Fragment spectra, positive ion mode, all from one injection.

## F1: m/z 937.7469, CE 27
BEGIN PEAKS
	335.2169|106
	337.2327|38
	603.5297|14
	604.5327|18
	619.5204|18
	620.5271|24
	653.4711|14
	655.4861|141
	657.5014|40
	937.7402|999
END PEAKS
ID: Tentative composition C57H102NaO8+. Eluted at 13.4 min.
Peak formulas, by exact mass: 335.2169 = C18H32NaO4+ | 337.2327 = C18H34NaO4+ | 619.5204 = C37H72NaO5+ | 653.4711 = C39H66NaO6+ | 937.7402 = precursor

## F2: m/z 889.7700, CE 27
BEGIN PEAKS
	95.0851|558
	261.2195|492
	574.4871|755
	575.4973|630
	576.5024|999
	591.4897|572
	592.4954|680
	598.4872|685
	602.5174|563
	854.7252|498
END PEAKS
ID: Ion formula C55H102NO7+; adduct and structure open. Likely class: Glycerolipids. What was isolated is the M+1 isotope of that ion. Estimated probability 0.95. Eluted at 13.4 min.

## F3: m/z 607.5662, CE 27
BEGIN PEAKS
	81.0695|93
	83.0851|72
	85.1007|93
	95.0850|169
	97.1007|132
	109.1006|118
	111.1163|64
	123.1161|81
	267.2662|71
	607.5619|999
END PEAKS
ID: Tentative composition C39H75O4+. Eluted at 13.5 min.
Peak formulas, by exact mass: 81.0695 = C6H9+ | 83.0851 = C6H11+ | 85.1007 = C6H13+ | 95.0850 = C7H11+ | 97.1007 = C7H13+ | 109.1006 = C8H13+ | 111.1163 = C8H15+ | 123.1161 = C9H15+ | 267.2662 = C18H35O+ | 607.5619 = precursor

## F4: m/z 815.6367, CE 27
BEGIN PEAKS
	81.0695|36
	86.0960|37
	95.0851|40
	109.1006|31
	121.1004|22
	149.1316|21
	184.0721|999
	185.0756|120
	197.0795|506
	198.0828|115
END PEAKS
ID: Likely the lipid PC 38:2 (C46H88NO8P, [M+H]+). What was isolated is the M+1 isotope of that ion. Estimated probability 0.87. The spectrum may be mixed. Eluted at 13.5 min.

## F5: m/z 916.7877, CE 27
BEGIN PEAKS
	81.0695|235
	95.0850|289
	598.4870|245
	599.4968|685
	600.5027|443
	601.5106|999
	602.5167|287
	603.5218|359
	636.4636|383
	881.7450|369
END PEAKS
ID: Ion formula C57H104NO7+; adduct and structure open. Likely class: Glycerolipids. What was isolated is the M+2 isotope of that ion. Estimated probability 0.96. Eluted at 13.4 min.

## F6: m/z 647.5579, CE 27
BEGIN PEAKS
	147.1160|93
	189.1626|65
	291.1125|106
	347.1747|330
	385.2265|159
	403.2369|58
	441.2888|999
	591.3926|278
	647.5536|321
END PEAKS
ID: Ion formula C39H76NaO5+; adduct and structure open. Another ion of the same compound would help confirm this. The spectrum may be mixed. Eluted at 13.5 min.

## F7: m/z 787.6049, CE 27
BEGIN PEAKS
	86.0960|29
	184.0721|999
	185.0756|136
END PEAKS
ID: Ion formula C44H85NO8P+; adduct and structure open. Likely class: Glycerophospholipids. What was isolated is the M+1 isotope of that ion. Estimated probability 0.96. Eluted at 13.4 min.

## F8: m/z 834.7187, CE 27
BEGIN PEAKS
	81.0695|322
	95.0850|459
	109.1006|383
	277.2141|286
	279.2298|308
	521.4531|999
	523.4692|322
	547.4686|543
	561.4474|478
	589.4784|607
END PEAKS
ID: Tentative composition C51H96NO7+. Eluted at 13.5 min.
Peak formulas, by exact mass: 81.0695 = C6H9+ | 95.0850 = C7H11+ | 109.1006 = C8H13+ | 277.2141 = C18H29O2+ | 279.2298 = C18H31O2+ | 521.4531 = C33H61O4+ | 523.4692 = C33H63O4+ | 547.4686 = C35H63O4+ | 561.4474 = C35H61O5+ | 589.4784 = C37H65O5+

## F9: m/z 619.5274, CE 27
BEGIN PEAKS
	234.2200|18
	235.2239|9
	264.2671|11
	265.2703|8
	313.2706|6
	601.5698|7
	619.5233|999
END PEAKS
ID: Ion formula C37H72NaO5+; adduct and structure open. Another ion of the same compound would help confirm this. Eluted at 13.3 min.

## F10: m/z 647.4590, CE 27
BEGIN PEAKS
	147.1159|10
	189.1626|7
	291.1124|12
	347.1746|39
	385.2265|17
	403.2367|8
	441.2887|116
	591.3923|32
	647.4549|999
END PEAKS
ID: Mass differences fit C4H8 to 591.3923. Low-mass fragments fit 147.1159 C11H15+. Ranked ion formulas (unconfirmed): C42H64O3P+ (score 0.36, explains 100%). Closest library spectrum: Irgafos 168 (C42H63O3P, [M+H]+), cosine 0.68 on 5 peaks; too weak to name it. Eluted at 13.6 min.

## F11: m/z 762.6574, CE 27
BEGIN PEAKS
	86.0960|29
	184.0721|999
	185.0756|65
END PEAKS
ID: Likely the lipid SM 38:0;O2 (C43H89N2O6P, [M+H]+). What was isolated is the M+1 isotope of that ion. Estimated probability 0.82. The spectrum may be mixed. Eluted at 13.3 min.

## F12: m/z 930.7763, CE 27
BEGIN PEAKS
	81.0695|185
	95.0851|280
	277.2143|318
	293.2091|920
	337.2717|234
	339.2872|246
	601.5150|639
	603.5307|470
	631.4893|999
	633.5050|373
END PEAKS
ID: Tentative composition C57H104NO8+. Eluted at 13.3 min.
Peak formulas, by exact mass: 81.0695 = C6H9+ | 95.0851 = C7H11+ | 277.2143 = C18H29O2+ | 293.2091 = C18H29O3+ | 337.2717 = C21H37O3+ | 339.2872 = C21H39O3+ | 601.5150 = C39H69O4+ | 603.5307 = C39H71O4+ | 631.4893 = C39H67O6+ | 633.5050 = C39H69O6+

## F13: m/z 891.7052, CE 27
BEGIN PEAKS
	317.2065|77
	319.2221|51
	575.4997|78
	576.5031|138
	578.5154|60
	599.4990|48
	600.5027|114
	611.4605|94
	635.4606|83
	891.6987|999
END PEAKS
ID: Tentative composition C55H96NaO7+. Eluted at 13.6 min.
Peak formulas, by exact mass: 317.2065 = C18H30NaO3+ | 319.2221 = C18H32NaO3+ | 635.4606 = C39H64NaO5+ | 891.6987 = precursor

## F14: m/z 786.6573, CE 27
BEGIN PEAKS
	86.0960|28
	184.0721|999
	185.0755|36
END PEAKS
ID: Likely the lipid SM 40:2;O2 (C45H89N2O6P, [M+H]+). What was isolated is the M+1 isotope of that ion. Estimated probability 0.83. The spectrum may be mixed. Eluted at 13.5 min.

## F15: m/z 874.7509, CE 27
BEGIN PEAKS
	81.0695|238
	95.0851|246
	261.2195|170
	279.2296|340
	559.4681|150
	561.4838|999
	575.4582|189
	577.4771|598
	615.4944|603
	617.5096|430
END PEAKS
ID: Tentative composition C54H100NO7+. Likely class: Glycerolipids. Estimated probability 0.80. Eluted at 13.5 min.
Peak formulas, by exact mass: 81.0695 = C6H9+ | 95.0851 = C7H11+ | 261.2195 = C18H29O+ | 279.2296 = C18H31O2+ | 559.4681 = C36H63O4+ | 561.4838 = C36H65O4+ | 577.4771 = C36H65O5+ | 615.4944 = C39H67O5+ | 617.5096 = C39H69O5+

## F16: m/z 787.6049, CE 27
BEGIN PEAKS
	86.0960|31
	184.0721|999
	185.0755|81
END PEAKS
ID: Ion formula C44H85NO8P+; adduct and structure open. What was isolated is the M+1 isotope of that ion. Estimated probability 0.95. Eluted at 13.5 min.

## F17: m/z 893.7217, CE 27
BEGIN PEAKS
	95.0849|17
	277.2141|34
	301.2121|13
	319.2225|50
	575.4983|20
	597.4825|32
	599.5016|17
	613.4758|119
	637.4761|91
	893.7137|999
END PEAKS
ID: Tentative composition C55H98NaO7+. Eluted at 13.4 min.
Peak formulas, by exact mass: 95.0849 = C7H11+ | 301.2121 = C18H30NaO2+ | 319.2225 = C18H32NaO3+ | 637.4761 = C39H66NaO5+ | 893.7137 = precursor

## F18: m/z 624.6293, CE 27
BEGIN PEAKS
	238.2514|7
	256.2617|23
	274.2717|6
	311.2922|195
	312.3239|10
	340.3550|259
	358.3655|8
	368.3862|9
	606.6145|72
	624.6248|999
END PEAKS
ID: Likely formula C40H81NO3 ([M+H]+, ion C40H82NO3+). Estimated probability 0.96. Eluted at 13.5 min.
Peak formulas, by exact mass: 256.2617 = C16H34NO+ | 311.2922 = C20H39O2+ | 340.3550 = C22H46NO+ | 606.6145 = C40H80NO2+ loss of H2O | 624.6248 = precursor
Possible structures for C40H81NO3 [M+H]+ (probability): 0.30 2-[2-hydroxyethyl(octadecyl)amino]ethyl octadecanoate, CCCCCCCCCCCCCCCCCCN(CCO)CCOC(=O)CCCCCCCCCCCCCCCCC | 0.70 other

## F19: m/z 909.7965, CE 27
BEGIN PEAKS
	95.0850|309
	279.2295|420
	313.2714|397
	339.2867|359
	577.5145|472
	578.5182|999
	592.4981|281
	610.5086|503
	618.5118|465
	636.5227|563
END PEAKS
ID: Ion formula C55H106NO8+; adduct and structure open. What was isolated is the M+1 isotope of that ion. Estimated probability 0.97. Eluted at 13.5 min.

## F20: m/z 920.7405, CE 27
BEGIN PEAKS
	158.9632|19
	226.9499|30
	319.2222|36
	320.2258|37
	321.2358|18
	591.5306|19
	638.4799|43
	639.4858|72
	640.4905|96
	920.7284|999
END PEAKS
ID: Tentative composition C57H100NaO7+. What was isolated is the M+1 isotope of that ion. Eluted at 13.5 min.

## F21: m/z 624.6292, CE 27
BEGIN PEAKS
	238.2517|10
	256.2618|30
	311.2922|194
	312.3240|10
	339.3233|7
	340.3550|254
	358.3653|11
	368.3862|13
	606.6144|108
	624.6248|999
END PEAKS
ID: Likely formula C40H81NO3 ([M+H]+, ion C40H82NO3+). Estimated probability 0.95. Eluted at 13.4 min.
Peak formulas, by exact mass: 238.2517 = C16H32N+ | 256.2618 = C16H34NO+ | 311.2922 = C20H39O2+ | 312.3240 = C20H42NO+ | 340.3550 = C22H46NO+ | 358.3653 = C22H48NO2+ | 368.3862 = C24H50NO+ | 606.6144 = C40H80NO2+ loss of H2O | 624.6248 = precursor
Possible structures for C40H81NO3 [M+H]+ (probability): 0.30 2-[2-hydroxyethyl(octadecyl)amino]ethyl octadecanoate, CCCCCCCCCCCCCCCCCCN(CCO)CCOC(=O)CCCCCCCCCCCCCCCCC | 0.70 other

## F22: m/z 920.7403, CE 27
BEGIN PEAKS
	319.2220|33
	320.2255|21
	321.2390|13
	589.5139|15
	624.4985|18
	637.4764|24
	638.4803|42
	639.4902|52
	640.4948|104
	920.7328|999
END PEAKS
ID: Tentative composition C57H100NaO7+. What was isolated is the M+1 isotope of that ion. Estimated probability 0.81. Eluted at 13.3 min.

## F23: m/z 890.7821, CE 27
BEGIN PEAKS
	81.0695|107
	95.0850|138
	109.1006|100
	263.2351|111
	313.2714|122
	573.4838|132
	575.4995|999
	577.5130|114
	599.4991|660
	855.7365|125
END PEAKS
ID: Tentative composition C55H104NO7+. Eluted at 13.5 min.
Peak formulas, by exact mass: 81.0695 = C6H9+ | 95.0850 = C7H11+ | 109.1006 = C8H13+ | 263.2351 = C18H31O+ | 313.2714 = C19H37O3+ | 573.4838 = C37H65O4+ | 575.4995 = C37H67O4+ | 577.5130 = C37H69O4+ | 855.7365 = C55H99O6+ loss of H2O + NH3

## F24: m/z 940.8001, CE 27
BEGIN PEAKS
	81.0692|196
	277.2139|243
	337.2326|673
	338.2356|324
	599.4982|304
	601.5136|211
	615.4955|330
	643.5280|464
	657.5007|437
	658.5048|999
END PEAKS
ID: Low-mass fragments fit 81.0692 C6H9+. No confident formula. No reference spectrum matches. The spectrum may be mixed. Eluted at 13.5 min.

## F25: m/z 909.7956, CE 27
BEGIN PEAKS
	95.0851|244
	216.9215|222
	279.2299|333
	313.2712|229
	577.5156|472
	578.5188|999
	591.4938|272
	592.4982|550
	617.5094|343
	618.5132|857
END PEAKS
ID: Ion formula C55H106NO8+; adduct and structure open. What was isolated is the M+1 isotope of that ion. Eluted at 13.4 min.

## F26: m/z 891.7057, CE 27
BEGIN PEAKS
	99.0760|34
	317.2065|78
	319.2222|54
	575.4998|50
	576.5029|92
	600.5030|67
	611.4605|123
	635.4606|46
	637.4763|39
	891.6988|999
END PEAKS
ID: Tentative composition C55H96NaO7+. Eluted at 13.4 min.
Peak formulas, by exact mass: 317.2065 = C18H30NaO3+ | 319.2222 = C18H32NaO3+ | 635.4606 = C39H64NaO5+ | 891.6988 = precursor

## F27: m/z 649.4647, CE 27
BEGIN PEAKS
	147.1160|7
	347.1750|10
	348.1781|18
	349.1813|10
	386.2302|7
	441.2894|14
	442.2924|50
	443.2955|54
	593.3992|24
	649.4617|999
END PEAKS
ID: Tentative composition C42H64O3P+. What was isolated is the M+2 isotope of that ion. Eluted at 13.4 min.

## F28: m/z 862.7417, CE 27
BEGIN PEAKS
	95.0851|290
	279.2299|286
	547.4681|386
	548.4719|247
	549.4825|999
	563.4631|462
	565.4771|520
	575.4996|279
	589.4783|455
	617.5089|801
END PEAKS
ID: Tentative composition C53H100NO7+. Eluted at 13.5 min.
Peak formulas, by exact mass: 95.0851 = C7H11+ | 279.2299 = C18H31O2+ | 547.4681 = C35H63O4+ | 549.4825 = C35H65O4+ | 563.4631 = C35H63O5+ | 565.4771 = C35H65O5+ | 575.4996 = C37H67O4+ | 589.4783 = C37H65O5+ | 617.5089 = C39H69O5+

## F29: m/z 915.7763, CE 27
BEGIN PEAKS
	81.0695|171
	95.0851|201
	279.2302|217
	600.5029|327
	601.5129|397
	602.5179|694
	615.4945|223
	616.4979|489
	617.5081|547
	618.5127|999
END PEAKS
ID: Tentative composition C57H104NO7+. Likely class: Glycerolipids. What was isolated is the M+1 isotope of that ion. Estimated probability 0.86. Eluted at 13.6 min.

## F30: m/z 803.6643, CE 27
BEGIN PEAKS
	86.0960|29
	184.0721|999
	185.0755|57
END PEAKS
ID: Tentative composition C45H92N2O7P+. Estimated probability 0.72. Eluted at 13.3 min.
Peak formulas, by exact mass: 184.0721 = C5H15NO4P+

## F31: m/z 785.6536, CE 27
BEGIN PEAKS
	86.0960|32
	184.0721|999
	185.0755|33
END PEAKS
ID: Likely the lipid SM 40:2;O2 (C45H89N2O6P, [M+H]+). Estimated probability 0.89. Eluted at 13.5 min.
Peak formulas, by exact mass: 184.0721 = C5H15NO4P+

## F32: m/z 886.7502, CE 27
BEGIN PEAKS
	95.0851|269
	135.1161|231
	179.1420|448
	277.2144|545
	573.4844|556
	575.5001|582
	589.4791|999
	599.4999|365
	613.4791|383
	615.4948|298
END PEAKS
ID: Tentative composition C55H100NO7+. Eluted at 13.4 min.
Peak formulas, by exact mass: 95.0851 = C7H11+ | 135.1161 = C10H15+ | 179.1420 = C12H19O+ | 277.2144 = C18H29O2+ | 573.4844 = C37H65O4+ | 575.5001 = C37H67O4+ | 589.4791 = C37H65O5+ | 599.4999 = C39H67O4+ | 613.4791 = C39H65O5+ | 615.4948 = C39H67O5+

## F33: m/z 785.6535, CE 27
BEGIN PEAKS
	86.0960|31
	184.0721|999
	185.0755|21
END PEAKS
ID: Likely the lipid SM 40:2;O2 (C45H89N2O6P, [M+H]+). Estimated probability 0.89. Eluted at 13.4 min.
Peak formulas, by exact mass: 184.0721 = C5H15NO4P+

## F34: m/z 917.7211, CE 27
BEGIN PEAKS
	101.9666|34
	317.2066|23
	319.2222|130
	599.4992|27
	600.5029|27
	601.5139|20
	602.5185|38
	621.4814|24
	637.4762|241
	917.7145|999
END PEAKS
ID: Tentative composition C57H98NaO7+. Eluted at 13.4 min.
Peak formulas, by exact mass: 317.2066 = C18H30NaO3+ | 319.2222 = C18H32NaO3+ | 917.7145 = precursor

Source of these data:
Species: Helicoverpa armigera
MS platform: Thermo Fusion Tribrid Orbitrap
Material: whole larvae
Medium: artificial diet
Treatment: artificial diet (control)
Method: positive mode
Time: mid response (12-24 h)
This injection: sample source: Mid
Study: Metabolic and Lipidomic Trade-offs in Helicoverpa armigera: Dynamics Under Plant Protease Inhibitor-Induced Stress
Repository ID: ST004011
